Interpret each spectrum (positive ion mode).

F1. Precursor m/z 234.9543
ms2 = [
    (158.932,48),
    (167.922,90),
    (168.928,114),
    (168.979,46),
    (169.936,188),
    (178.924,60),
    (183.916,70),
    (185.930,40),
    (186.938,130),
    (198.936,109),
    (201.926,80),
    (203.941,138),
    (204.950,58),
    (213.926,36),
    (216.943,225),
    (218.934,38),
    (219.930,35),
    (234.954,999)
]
Reads as inorganic or metal-containing ion. This scan alone may not settle the call. Retention time: 3 s.

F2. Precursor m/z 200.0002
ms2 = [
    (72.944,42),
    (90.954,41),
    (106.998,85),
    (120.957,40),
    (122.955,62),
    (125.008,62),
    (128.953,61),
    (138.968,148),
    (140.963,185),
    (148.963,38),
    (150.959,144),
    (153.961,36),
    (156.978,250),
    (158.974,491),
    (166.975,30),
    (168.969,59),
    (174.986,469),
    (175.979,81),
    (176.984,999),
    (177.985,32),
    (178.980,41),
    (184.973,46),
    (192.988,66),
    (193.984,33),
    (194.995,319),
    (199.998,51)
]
Reads as inorganic or metal-containing ion. Retention time: 6 s.

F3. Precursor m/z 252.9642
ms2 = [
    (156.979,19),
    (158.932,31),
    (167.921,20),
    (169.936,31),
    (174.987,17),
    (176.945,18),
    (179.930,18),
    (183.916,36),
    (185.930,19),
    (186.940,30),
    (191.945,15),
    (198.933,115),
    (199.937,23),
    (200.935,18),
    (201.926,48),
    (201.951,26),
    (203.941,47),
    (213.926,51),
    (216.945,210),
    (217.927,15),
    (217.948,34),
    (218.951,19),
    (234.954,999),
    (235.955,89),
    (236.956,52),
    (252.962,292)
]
Reads as inorganic or metal-containing ion. Retention time: 7 s.

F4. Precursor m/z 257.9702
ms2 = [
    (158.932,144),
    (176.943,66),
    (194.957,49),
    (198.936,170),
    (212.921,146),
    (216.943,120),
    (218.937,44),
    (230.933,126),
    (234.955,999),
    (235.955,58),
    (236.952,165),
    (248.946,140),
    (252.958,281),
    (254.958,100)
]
Reads as inorganic or metal-containing ion. Retention time: 9 s.

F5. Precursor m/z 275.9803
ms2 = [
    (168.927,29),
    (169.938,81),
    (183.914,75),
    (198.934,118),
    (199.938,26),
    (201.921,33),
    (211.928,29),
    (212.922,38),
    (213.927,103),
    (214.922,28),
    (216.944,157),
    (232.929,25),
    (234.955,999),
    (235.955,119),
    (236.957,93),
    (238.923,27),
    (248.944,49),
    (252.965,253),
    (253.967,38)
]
Reads as inorganic or metal-containing ion. Retention time: 10 s.

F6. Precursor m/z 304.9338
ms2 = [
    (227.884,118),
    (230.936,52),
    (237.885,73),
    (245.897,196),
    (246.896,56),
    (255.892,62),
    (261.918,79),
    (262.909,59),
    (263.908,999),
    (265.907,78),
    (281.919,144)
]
Reads as inorganic or metal-containing ion. Retention time: 14 s.

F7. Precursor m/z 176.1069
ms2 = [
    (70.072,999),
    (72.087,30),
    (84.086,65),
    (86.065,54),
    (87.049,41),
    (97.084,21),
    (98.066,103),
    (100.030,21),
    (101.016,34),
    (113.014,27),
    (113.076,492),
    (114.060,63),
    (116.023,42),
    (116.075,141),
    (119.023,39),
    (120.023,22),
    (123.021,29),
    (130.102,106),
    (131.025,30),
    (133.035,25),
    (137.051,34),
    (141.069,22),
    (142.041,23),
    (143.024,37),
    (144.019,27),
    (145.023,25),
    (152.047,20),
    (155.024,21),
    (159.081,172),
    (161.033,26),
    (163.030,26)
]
Neutral losses: NH3 to 159.081, CH2O2 to 130.102. No formula scored well. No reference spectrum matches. Retention time: 17 s.

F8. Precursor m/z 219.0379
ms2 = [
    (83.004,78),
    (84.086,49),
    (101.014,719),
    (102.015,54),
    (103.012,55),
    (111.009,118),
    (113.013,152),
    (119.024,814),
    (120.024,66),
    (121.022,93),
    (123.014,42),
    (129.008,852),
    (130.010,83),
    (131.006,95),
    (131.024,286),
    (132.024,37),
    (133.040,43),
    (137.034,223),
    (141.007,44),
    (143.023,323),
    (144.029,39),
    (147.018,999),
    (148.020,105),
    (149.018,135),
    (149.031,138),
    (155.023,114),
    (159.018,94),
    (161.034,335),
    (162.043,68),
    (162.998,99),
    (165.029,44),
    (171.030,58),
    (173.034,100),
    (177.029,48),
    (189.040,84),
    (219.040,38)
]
Neutral losses: CH2O2 + H2O to 155.023. No formula scored well. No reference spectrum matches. Retention time: 19 s.

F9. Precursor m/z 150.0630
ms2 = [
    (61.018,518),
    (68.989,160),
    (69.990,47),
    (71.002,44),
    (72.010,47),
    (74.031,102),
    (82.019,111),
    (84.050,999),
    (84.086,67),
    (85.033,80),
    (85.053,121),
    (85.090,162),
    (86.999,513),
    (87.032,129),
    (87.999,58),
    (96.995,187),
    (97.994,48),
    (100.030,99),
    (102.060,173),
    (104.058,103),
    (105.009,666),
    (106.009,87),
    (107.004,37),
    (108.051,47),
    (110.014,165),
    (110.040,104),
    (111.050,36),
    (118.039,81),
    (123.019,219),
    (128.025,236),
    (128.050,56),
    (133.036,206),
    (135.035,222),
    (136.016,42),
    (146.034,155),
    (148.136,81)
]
Neutral losses: NH3 to 133.036, CH2O2 to 104.058, CH4S to 102.060. No formula scored well. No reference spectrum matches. Retention time: 22 s.

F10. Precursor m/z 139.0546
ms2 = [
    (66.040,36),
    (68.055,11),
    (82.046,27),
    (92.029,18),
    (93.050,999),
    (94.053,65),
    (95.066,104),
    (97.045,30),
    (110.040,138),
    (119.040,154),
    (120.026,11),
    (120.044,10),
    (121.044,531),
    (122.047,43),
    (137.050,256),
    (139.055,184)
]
Neutral losses: H2O to 121.044, CH2O2 to 93.050. Formula candidates: C3H11N2O2S+ (score 0.39, explains 39%). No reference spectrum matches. Retention time: 25 s.

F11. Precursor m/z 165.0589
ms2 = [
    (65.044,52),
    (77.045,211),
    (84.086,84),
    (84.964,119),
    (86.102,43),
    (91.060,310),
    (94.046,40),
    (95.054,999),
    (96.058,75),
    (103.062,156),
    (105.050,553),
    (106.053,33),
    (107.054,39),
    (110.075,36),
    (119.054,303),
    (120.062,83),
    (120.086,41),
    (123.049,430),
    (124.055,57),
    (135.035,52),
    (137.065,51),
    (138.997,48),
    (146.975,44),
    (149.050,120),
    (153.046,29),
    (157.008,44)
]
Neutral losses: C2H2O to 123.049, CH2O2 to 119.054. No formula scored well. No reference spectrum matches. Retention time: 32 s.

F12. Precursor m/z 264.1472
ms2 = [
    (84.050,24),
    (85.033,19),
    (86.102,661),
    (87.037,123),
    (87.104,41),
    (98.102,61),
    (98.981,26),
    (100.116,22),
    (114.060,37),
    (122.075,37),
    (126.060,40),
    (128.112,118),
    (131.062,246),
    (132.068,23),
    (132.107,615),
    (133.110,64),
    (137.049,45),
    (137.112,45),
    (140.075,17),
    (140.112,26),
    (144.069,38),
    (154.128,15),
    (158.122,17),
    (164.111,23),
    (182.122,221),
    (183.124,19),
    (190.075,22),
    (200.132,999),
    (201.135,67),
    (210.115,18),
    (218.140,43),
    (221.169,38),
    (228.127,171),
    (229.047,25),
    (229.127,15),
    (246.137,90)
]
Ion formula probably C11H22NO6+. This scan alone may not settle the call. Much of the strong signal is not assigned to this ion. Retention time: 35 s.

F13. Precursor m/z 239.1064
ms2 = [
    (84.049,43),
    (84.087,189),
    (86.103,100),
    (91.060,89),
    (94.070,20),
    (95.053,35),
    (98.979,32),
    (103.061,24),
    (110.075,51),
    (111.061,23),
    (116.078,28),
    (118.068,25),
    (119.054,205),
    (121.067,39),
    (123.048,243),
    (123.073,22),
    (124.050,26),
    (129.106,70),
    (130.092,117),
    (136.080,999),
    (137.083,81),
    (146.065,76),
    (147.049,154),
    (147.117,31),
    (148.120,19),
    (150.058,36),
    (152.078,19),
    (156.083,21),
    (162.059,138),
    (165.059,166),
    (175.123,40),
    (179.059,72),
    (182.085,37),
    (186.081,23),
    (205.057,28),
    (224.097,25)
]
Formula candidates: C8H19N2O4S+ (score 0.13, explains 65%). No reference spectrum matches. Retention time: 42 s.

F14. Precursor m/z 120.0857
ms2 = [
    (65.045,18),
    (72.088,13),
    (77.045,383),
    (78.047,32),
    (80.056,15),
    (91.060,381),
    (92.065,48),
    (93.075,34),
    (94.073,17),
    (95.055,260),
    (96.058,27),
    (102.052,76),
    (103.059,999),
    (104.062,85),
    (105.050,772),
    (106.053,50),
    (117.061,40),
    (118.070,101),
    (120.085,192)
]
Ion formula probably C5H14NS+. The call may need more than this one scan. Much of the strong signal is not assigned to this ion. Retention time: 46 s.

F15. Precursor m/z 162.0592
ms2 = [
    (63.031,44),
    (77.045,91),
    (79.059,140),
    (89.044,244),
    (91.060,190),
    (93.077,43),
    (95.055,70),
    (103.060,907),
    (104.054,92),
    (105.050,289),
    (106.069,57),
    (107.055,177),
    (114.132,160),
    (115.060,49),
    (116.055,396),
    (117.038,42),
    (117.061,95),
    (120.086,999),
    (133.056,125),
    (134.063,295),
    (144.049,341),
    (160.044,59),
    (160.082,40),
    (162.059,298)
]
Ion formula probably C6H12NO2S+. This scan alone may not settle the call. Much of the strong signal is not assigned to this ion. Retention time: 47 s.

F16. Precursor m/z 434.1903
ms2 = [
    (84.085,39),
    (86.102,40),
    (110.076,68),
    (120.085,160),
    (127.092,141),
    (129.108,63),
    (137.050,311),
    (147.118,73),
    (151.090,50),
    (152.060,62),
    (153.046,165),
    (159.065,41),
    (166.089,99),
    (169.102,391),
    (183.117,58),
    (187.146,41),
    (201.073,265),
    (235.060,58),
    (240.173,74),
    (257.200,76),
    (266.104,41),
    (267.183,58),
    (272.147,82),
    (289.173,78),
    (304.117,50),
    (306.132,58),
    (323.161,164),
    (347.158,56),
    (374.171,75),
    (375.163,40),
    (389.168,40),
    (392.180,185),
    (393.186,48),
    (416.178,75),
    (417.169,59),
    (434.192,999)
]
C17H32N5O4S2+; most likely C17H31N5O4S2 as [M+H]+. No structure assigned. This scan alone may not settle the call. Retention time: 51 s.
Annotated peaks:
434.192 = precursor
417.169 = C17H29N4O4S2+
416.178 = C17H30N5O3S2+
392.180 = C15H30N5O3S2+
389.168 = C16H29N4O3S2+
374.171 = C15H28N5O2S2+
323.161 = C12H27N4O2S2+
306.132 = C12H24N3O2S2+
304.117 = C12H22N3O2S2+
289.173 = C12H25N4O2S+
267.183 = C13H23N4O2+
266.104 = C14H20NS2+
257.200 = C12H25N4O2+
240.173 = C12H22N3O2+
201.073 = C13H13S+
187.146 = C9H19N2O2+
183.117 = C14H15+
169.102 = C13H13+
159.065 = C7H11O4+
151.090 = C5H15N2OS+
147.118 = C11H15+
120.085 = C5H14NS+

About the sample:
Organism: Mus musculus
Acquired on: impact
This injection: method: LC-MS C18 positive ESI, maXis Impact; health: Chagas disease (infected); extract: 50% methanol; latitude and longitude as deposited: 32.84 N, 117.26 W; material: feces; treatment: Trypanosoma cruzi infection (CL+Luc); infection phase: post; time: day 17 post-infection
Repository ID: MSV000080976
